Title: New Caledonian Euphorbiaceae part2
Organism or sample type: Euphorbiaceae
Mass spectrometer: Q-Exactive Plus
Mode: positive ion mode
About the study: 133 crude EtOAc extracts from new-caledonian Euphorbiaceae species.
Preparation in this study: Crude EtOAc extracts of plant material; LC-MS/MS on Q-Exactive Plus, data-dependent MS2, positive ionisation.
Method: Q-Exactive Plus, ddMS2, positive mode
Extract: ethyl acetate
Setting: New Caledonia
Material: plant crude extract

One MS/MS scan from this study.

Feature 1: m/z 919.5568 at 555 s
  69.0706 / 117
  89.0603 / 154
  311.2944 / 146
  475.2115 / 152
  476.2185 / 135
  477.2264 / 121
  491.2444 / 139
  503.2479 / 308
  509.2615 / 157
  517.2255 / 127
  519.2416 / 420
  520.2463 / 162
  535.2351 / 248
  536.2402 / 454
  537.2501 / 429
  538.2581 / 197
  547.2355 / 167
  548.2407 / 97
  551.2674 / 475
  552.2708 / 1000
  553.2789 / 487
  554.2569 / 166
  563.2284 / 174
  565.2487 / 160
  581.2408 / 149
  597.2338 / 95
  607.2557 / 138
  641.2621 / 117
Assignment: Low-mass fragments fit 89.0603 C4H9O2+. Possible markers: 89.0603 (polyethylene glycol unit). Formula: undetermined. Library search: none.
